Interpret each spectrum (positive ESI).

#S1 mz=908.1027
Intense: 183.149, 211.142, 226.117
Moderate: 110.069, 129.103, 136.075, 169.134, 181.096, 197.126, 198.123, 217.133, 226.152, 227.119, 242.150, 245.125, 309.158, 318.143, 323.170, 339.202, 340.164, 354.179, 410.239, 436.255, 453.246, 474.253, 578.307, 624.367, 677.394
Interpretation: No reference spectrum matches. Formula: undetermined. By mass alone: 169.134 C9H17N2O+, 129.103 C6H13N2O+. tR 5.1 min.

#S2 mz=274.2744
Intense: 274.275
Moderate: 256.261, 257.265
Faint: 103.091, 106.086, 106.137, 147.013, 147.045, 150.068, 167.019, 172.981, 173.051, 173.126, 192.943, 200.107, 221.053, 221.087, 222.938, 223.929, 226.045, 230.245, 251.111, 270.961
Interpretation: Best ion formula, uncertain: C16H36NO2+. tR 5.3 min.

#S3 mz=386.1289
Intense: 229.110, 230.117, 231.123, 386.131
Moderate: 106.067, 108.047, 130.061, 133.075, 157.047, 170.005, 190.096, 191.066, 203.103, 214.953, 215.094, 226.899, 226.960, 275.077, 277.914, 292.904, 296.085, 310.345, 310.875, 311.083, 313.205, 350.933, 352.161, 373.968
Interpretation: Best ion formula, uncertain: C18H20N5O3S+. tR 5.3 min.
Peak assignments: 386.131 precursor; 296.085 C16H14N3OS+; 231.123 C12H15N4O+; 230.117 C14H16NO2+; 229.110 C14H15NO2+•; 215.094 C11H11N4O+; 157.047 C5H7N3O3+•; 130.061 C4H8N3O2+; 108.047 C3H10NOS+

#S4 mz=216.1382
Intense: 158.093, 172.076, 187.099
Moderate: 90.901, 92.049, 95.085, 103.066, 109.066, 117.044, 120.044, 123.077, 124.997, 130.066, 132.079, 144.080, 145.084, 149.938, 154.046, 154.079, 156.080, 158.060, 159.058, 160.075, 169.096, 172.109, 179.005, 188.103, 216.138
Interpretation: Likely formula C14H17NO ([M+H]+, ion C14H18NO+). tR 5.4 min.
Peak assignments: 216.138 precursor; 187.099 C12H13NO+•; 172.076 C11H10NO+; 160.075 C10H10NO+; 158.060 C10H8NO+; 156.080 C11H10N+; 144.080 C10H10N+; 130.066 C9H8N+; 120.044 C7H6NO+; 95.085 C7H11+; 92.049 C6H6N+

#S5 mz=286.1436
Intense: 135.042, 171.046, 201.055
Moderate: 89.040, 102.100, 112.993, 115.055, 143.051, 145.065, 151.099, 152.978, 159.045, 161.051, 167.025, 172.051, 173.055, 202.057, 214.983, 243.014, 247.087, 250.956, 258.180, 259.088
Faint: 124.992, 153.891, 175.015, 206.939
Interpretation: Ion formula C17H20NO3+; adduct and structure open. A better scan would help confirm this. tR 5.5 min.

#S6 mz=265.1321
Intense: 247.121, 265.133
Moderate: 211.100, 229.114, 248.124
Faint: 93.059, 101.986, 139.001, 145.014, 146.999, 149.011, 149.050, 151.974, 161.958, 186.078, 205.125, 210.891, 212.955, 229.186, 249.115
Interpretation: Best ion formula, uncertain: C17H17N2O+. A better scan would help confirm this. tR 6.1 min.

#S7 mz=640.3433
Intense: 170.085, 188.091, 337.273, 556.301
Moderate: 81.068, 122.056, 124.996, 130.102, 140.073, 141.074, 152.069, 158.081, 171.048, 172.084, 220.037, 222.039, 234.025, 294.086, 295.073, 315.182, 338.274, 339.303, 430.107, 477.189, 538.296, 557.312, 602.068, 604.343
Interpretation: [M+H]+ of C29H54NO12P; a weak lead is Hexosyl LPE 18:2, CCCCCC=CCC=CCCCCCCCC(=O)OC(CO)COP(=O)(O)OCCNC1OC(CO)C(O)C(O)C1O or something close to it. A better scan would help confirm this. tR 6.1 min.
Peak assignments: 538.296 C21H49NO12P+; 339.303 C25H39+; 337.273 C21H37O3+; 315.182 C16H27O6+; 295.073 C14H16O5P+; 234.025 C7H8NO8+; 222.039 C10H8NO5+; 220.037 C7H11NO5P+; 188.091 C8H14NO4+; 158.081 C7H12NO3+
Structure candidates for C29H54NO12P [M+H]+, most likely first: Hexosyl LPE 18:2, CCCCCC=CCC=CCCCCCCCC(=O)OC(CO)COP(=O)(O)OCCNC1OC(CO)C(O)C(O)C1O: 0.26; CCCCCC=CCC=CCCCCCCCC(=O)OC(CO)COP(=O)(O)OCCNCC1(O)OCC(O)C(O)C1O: 0.14; CCCCCC=CCC=CCCCCCCCC(=O)OCC(O)COP(=O)(O)OCCNCC1(O)OCC(O)C(O)C1O: 0.13; none of these: 0.47

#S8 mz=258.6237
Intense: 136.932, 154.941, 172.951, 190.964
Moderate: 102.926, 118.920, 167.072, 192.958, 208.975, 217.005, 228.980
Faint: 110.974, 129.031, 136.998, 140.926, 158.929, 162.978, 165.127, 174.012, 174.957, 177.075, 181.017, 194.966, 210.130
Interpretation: Likely inorganic or metal-containing ion. tR 6.3 min.

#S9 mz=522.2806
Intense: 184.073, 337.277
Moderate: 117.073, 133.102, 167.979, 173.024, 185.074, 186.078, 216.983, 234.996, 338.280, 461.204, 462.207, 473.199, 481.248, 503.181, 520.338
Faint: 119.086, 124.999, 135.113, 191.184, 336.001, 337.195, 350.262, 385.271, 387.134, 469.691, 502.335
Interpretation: Tentatively the lipid PS 18:0 (C24H46NO10P, [M+H-H2O]+). tR 6.3 min.

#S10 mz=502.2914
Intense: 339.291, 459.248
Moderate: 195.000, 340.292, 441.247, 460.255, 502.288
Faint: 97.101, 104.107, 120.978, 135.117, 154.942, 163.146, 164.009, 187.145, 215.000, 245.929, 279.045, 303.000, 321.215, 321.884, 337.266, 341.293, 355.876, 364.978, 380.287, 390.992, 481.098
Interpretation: Likely the lipid LPE 18:1 (C23H46NO7P, [M+Na]+). A better scan would help confirm this. tR 6.6 min.
Peak assignments: 502.288 precursor; 459.248 C21H41NaO7P+

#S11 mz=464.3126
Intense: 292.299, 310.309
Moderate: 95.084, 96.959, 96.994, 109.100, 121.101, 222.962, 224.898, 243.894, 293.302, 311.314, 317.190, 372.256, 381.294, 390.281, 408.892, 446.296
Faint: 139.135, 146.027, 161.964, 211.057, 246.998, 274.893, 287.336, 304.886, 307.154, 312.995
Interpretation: Likely formula C23H46NO6P ([M+H]+, ion C23H47NO6P+). Class: Glycerophospholipids. tR 6.8 min.
Peak assignments: 310.309 C20H40NO+; 292.299 C20H38N+; 121.101 C9H13+

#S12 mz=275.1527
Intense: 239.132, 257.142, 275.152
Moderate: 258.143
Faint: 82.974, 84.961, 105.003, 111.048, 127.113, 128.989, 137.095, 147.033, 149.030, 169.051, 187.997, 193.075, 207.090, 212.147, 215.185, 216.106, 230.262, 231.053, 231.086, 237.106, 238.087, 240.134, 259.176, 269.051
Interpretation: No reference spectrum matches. Formula: undetermined. Precursor loses H2O to 257.142, 2 H2O to 239.132. tR 7.0 min.

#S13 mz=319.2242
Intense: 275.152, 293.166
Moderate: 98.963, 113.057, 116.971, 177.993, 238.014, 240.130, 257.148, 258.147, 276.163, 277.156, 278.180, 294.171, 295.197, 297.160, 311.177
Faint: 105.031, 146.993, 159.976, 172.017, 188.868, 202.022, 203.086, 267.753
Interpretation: Best ion formula, uncertain: C18H32NaO3+. Another ion of the same compound would help confirm this. Some main peaks are unassigned, so the spectrum may be mixed. tR 7.0 min.

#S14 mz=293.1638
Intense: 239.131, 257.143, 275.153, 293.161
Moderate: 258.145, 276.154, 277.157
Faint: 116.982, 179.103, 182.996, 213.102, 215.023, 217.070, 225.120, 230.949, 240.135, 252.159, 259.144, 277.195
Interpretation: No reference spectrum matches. Formula: undetermined. Precursor loses H2O to 275.153, 2 H2O to 257.143, 3 H2O to 239.131. tR 7.0 min.

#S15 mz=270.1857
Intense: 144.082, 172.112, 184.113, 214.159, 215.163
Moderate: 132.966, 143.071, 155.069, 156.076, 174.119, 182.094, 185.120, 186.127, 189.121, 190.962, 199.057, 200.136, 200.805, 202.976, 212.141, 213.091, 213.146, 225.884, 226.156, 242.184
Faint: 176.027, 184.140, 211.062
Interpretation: Likely formula C18H23NO ([M+H]+, ion C18H24NO+). A better scan would help confirm this. tR 7.1 min.
Peak assignments: 214.159 C15H20N+; 186.127 C13H16N+; 184.113 C13H14N+; 172.112 C12H14N+

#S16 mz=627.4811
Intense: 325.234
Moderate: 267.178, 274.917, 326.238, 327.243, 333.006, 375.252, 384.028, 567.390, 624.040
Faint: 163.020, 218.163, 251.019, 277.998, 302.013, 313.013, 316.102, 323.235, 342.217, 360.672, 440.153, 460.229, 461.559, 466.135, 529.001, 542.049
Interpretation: Ion formula C34H68NaO8+; adduct and structure open. A better scan would help confirm this. tR 7.3 min.
Peak assignments: 325.234 C17H34NaO4+

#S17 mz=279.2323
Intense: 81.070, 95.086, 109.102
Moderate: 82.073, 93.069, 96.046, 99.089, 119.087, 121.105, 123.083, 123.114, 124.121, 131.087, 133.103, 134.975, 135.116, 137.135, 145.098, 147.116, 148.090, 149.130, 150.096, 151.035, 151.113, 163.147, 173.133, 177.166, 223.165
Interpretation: Ion formula C18H31O2+; adduct and structure open. A better scan would help confirm this. tR 7.7 min.
Peak assignments: 147.116 C11H15+; 95.086 C7H11+; 93.069 C7H9+; 81.070 C6H9+

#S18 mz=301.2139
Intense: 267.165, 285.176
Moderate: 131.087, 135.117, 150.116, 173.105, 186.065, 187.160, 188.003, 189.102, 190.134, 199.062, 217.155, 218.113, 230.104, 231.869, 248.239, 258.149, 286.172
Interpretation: Best ion formula, uncertain: C18H30NaO2+. A better scan would help confirm this. Some main peaks are unassigned, so the spectrum may be mixed. tR 7.7 min.

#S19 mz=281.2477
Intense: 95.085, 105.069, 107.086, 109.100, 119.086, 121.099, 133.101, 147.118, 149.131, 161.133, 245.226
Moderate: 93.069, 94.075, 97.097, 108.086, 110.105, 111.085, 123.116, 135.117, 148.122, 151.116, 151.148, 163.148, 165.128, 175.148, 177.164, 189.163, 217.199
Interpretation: Ion formula C18H33O2+; adduct and structure open. A better scan would help confirm this. tR 8.1 min.
Peak assignments: 245.226 C18H29+; 177.164 C13H21+; 165.128 C11H17O+; 163.148 C12H19+; 151.148 C11H19+; 147.118 C11H15+; 135.117 C10H15+; 133.101 C10H13+; 123.116 C9H15+; 119.086 C9H11+; 107.086 C8H11+; 105.069 C8H9+; 95.085 C7H11+; 93.069 C7H9+

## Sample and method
Sample origin: Homo sapiens
Instrument: maXis
Material: breast milk
Method: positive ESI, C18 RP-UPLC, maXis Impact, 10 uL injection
Extract: methanol-water (4:1)
Clinical group: healthy
Keywords: breast milk, GNPS, SEED CMI
MassIVE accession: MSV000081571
